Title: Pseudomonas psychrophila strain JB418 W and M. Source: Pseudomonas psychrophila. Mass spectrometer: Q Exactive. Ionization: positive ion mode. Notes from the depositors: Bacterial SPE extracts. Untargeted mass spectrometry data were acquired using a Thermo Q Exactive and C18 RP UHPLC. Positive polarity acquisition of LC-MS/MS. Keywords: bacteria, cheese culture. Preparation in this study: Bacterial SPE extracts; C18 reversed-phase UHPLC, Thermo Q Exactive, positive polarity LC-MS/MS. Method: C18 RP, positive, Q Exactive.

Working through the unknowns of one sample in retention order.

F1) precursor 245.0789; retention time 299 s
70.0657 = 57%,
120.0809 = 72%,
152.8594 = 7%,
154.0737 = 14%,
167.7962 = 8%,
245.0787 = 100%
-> Fragments with one fitting formula: 70.0657 C4H8N+. Possible markers: 70.0657 (proline immonium).

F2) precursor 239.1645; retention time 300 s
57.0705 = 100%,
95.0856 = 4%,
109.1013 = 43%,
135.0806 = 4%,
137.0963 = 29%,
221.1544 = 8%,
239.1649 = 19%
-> Likely formula C14H22O3 ([M+H]+, ion C14H23O3+).
Possible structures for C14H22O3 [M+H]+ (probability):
  0.35 CC(C)(C)C(=O)C12CCC(C)(C(=O)O1)C2(C)C
  0.65 other

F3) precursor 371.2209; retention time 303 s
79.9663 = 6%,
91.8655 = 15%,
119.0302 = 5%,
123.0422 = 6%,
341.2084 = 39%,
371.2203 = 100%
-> Ion formula probably C21H32NaO4+. A better scan would help confirm this.
